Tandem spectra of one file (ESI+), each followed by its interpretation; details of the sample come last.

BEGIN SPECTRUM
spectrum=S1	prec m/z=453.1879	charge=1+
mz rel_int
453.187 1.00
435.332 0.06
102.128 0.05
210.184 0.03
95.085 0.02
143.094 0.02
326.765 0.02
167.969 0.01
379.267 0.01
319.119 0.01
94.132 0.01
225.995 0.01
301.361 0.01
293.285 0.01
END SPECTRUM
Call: Small ions: 102.128 C6H16N+, 95.085 C7H11+. tR 2.1 min.

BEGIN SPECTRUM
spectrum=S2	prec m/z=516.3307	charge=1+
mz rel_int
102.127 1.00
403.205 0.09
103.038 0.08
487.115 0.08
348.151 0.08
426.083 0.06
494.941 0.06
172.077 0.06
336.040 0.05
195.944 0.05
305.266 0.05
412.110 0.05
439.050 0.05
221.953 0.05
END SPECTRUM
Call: Small ions: 103.038 C4H7O3+, 102.127 C6H16N+. tR 1.8 min.

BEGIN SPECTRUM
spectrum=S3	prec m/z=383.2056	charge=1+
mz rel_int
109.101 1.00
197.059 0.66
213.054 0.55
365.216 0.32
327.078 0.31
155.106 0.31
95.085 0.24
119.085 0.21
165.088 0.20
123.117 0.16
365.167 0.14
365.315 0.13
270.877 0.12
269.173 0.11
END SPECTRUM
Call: Small ions: 123.117 C9H15+, 119.085 C9H11+, 109.101 C8H13+, 95.085 C7H11+. Ranked ion formulas (unconfirmed): C20H31O7+, score 0.24. tR 0.6 min.

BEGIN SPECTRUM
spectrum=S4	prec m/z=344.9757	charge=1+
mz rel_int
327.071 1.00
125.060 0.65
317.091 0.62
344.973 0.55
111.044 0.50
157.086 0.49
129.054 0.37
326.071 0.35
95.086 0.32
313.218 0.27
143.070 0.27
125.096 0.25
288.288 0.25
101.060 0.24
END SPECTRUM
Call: Small ions: 143.070 C7H11O3+, 125.096 C8H13O+, 125.060 C7H9O2+, 111.044 C6H7O2+, 101.060 C5H9O2+, 95.086 C7H11+. tR 0.4 min.

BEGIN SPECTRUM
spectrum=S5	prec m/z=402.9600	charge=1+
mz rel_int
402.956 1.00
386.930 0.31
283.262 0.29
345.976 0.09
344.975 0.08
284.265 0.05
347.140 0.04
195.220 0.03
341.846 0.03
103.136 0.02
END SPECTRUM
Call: Reads as inorganic or metal-containing ion. tR 2.0 min.

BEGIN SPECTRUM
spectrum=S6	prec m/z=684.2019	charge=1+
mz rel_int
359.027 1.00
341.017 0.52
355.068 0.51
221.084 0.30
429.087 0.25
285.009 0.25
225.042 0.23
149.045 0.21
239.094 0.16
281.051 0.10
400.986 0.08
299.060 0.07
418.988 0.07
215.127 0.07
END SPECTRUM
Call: Reads as siloxane background ion. tR 0.4 min.

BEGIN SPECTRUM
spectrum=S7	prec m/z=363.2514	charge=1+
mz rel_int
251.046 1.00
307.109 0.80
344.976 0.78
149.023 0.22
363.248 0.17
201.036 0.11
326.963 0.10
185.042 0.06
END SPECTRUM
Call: Tentative composition C22H35O4+. Much of the strong signal is not assigned to this ion. tR 1.5 min.

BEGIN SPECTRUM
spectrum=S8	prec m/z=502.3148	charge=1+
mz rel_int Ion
361.271 1.00 C23H37O3+
119.085 0.91 C9H11+
485.129 0.65
121.029 0.43 C7H5O2+
133.085 0.36
291.228 0.28
203.179 0.28 C15H23+
171.116 0.23 C13H15+
346.302 0.23
467.242 0.22
427.662 0.21
114.037 0.21
209.151 0.20
188.032 0.20 C7H8O6+•
END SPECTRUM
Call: Tentative composition C29H44NO6+. A better scan would help confirm this. tR 1.4 min.

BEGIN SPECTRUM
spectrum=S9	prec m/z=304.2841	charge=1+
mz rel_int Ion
304.284 1.00 precursor
256.263 0.11 C16H34NO+ (loss of CH4O2)
122.081 0.07 C4H12NO3+
286.273 0.01 C17H36NO2+ (loss of H2O)
215.127 0.01
232.038 0.01
118.086 0.01 C5H12NO2+
220.039 0.01
END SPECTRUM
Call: Tentatively N,N-bis(2-hydroxyethyl)tridecan-1-amine oxide, CCCCCCCCCCCCC[N+]([O-])(CCO)CCO or a related isomer (C17H37NO3, [M+H]+). Class: Organonitrogen compounds. tR 0.7 min.
Chance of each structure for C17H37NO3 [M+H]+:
- N,N-bis(2-hydroxyethyl)tridecan-1-amine oxide, CCCCCCCCCCCCC[N+]([O-])(CCO)CCO (0.39)
- other (0.61)

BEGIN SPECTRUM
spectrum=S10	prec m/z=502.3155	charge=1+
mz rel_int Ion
361.273 1.00 C23H37O3+
119.085 0.59 C9H11+
459.251 0.27
339.289 0.25 C21H39O3+
133.086 0.18
333.079 0.15
404.887 0.12
121.102 0.12 C9H13+
291.231 0.12 C19H31O2+
311.204 0.12
129.054 0.12 C6H9O3+
135.077 0.11
229.917 0.11
485.125 0.11
END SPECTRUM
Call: Tentative composition C29H44NO6+. A better scan would help confirm this. tR 0.4 min.

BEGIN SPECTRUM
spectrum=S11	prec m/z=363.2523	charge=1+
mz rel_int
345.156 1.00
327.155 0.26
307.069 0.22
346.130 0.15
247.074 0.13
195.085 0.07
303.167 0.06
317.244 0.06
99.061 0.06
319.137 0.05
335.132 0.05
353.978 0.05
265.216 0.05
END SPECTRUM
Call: Tentative composition C22H35O4+. A better scan would help confirm this. Much of the strong signal is not assigned to this ion. tR 0.5 min.

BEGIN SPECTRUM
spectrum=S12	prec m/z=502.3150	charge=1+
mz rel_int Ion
119.085 1.00 C9H11+
361.273 0.77 C23H37O3+
485.122 0.46
165.091 0.43 C10H13O2+
395.069 0.34
291.232 0.30 C19H31O2+
133.085 0.27
121.029 0.27 C7H5O2+
135.081 0.24 C9H11O+
247.202 0.21
445.088 0.21
347.323 0.19
279.914 0.19
382.749 0.17
END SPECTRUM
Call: Tentative composition C29H44NO6+. A better scan would help confirm this. tR 2.4 min.

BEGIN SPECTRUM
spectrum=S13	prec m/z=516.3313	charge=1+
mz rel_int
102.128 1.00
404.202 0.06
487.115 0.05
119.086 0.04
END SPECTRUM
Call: Small ions: 102.128 C6H16N+. Ranked ion formulas (unconfirmed): C30H46NO6+, score 0.23. tR 0.8 min.

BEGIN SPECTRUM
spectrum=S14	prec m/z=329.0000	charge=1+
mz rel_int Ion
98.984 1.00 C2H4KO2+
174.992 0.16
96.995 0.10 CH5O3S+
268.978 0.09
310.039 0.08
176.989 0.07
149.062 0.06 C6H13O2S+
97.101 0.04 C7H13+
END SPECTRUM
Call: Tentatively sultiame, NS(=O)(=O)c1ccc(N2CCCCS2(=O)=O)cc1 or a related isomer (C10H14N2O4S2, [M+K]+). tR 1.7 min.
Chance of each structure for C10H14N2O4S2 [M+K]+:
- sultiame, NS(=O)(=O)c1ccc(N2CCCCS2(=O)=O)cc1 (0.43)
- other (0.57)

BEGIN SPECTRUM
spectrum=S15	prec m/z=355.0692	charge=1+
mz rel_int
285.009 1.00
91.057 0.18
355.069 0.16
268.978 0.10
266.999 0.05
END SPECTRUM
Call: Reads as siloxane background ion. tR 2.2 min.

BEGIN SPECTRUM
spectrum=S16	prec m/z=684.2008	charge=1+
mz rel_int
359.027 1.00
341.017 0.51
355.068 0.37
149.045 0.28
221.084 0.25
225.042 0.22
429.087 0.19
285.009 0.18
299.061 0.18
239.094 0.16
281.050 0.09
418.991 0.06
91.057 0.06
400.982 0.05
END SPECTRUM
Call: Reads as siloxane background ion. tR 1.5 min.

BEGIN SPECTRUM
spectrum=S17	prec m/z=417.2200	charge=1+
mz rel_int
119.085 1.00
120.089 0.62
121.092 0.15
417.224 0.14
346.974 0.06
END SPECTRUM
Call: Small ions: 119.085 C9H11+. Ranked ion formulas (unconfirmed): C23H33N2O3S+, score 0.09. tR 1.0 min.

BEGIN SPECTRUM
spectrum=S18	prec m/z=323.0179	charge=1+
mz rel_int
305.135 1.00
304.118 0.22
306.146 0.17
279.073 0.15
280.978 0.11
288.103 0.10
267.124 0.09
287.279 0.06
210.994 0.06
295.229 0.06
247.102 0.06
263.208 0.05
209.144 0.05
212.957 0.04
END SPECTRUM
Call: Tentative composition C9H13N2O7P2+. A better scan would help confirm this. Much of the strong signal is not assigned to this ion. tR 2.6 min.

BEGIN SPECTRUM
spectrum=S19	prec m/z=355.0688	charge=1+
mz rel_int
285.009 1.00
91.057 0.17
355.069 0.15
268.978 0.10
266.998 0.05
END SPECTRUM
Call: Reads as siloxane background ion. tR 1.1 min.

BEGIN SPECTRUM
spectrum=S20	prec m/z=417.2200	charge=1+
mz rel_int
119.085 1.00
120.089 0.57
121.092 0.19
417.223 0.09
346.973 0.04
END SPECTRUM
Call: Small ions: 119.085 C9H11+. Ranked ion formulas (unconfirmed): C23H33N2O3S+, score 0.11. tR 2.0 min.

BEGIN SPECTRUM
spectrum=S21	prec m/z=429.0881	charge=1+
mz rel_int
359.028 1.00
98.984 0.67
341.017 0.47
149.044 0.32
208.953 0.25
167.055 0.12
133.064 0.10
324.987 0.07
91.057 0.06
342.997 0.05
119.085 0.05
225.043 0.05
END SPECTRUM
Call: Reads as siloxane background ion. tR 0.8 min.

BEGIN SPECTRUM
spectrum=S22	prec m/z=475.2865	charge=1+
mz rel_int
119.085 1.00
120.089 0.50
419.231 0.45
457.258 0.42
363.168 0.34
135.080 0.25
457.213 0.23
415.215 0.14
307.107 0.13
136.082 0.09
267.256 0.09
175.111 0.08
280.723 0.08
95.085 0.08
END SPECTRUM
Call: Small ions: 119.085 C9H11+, 95.085 C7H11+. tR 0.6 min.

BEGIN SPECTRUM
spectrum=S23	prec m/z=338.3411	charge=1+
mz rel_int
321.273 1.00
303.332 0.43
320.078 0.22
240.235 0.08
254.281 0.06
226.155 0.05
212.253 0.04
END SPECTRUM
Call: Ion formula C22H44NO+; adduct and structure open. A better scan would help confirm this. Much of the strong signal is not assigned to this ion. tR 1.9 min.

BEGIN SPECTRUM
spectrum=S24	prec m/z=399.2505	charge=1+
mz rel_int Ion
199.072 1.00 C6H16O5P+
119.085 0.83 C9H11+
213.054 0.22
101.096 0.17 C6H13O+
299.162 0.16 C12H28O6P+
296.294 0.15
143.010 0.15 C2H8O5P+
98.984 0.13 H4O4P+
124.999 0.07 C2H6O4P+
111.044 0.06 C6H7O2+
109.101 0.06 C8H13+
97.102 0.05
381.212 0.05
267.276 0.04
END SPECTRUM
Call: Tentatively Tri(butoxyethyl)phosphate, CCCCOCCOP(=O)(OCCOCCCC)OCCOCCCC (C18H39O7P, [M+H]+). Class: Organic phosphoric acids and derivatives. tR 1.0 min.
Chance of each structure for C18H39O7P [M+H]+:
- Tri(butoxyethyl)phosphate, CCCCOCCOP(=O)(OCCOCCCC)OCCOCCCC (0.61)
- tris[1-(2-methylpropoxy)ethyl] phosphate, CC(C)COC(C)OP(=O)(OC(C)OCC(C)C)OC(C)OCC(C)C (0.05)
- tris[2-(2-methylpropoxy)ethyl] phosphate, CC(C)COCCOP(=O)(OCCOCC(C)C)OCCOCC(C)C (0.03)
- other (0.31)

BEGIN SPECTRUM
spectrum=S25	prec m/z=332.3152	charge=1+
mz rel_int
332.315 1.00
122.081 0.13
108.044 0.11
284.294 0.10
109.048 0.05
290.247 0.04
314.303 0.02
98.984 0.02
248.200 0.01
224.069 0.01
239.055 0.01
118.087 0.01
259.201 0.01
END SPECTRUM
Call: Tentative composition C19H42NO3+. The call may need more than this one scan. tR 1.7 min.

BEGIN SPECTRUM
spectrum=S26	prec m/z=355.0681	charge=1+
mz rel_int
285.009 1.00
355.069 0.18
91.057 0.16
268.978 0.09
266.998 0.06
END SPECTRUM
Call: Reads as siloxane background ion. tR 0.1 min.

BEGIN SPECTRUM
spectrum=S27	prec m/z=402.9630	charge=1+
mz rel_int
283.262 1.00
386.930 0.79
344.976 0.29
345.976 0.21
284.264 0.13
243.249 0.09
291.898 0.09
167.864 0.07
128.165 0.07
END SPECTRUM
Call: Reads as inorganic or metal-containing ion. A better scan would help confirm this. tR 0.9 min.

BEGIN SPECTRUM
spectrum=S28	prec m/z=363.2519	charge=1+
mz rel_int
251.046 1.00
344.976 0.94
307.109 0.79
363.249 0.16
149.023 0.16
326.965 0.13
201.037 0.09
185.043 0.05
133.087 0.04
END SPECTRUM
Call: Tentative composition C22H35O4+. Much of the strong signal is not assigned to this ion. tR 2.6 min.

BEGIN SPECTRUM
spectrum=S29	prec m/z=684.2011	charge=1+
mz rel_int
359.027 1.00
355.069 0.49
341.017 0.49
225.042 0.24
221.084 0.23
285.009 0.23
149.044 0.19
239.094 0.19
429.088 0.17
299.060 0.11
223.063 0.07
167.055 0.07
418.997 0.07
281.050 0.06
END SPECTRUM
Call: Reads as siloxane background ion. tR 2.6 min.

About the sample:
Sample origin: Homo sapiens
Instrument: LTQ Orbitrap Velos
Preparation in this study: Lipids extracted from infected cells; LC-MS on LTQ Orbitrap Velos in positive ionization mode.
Sample metadata: strain: 2B4; method: lipidomics, positive ionization, LTQ Orbitrap Velos; treatment: icSARS-CoV infection; time: 72 h post-infection; material: cells; dose: MOI 5
Data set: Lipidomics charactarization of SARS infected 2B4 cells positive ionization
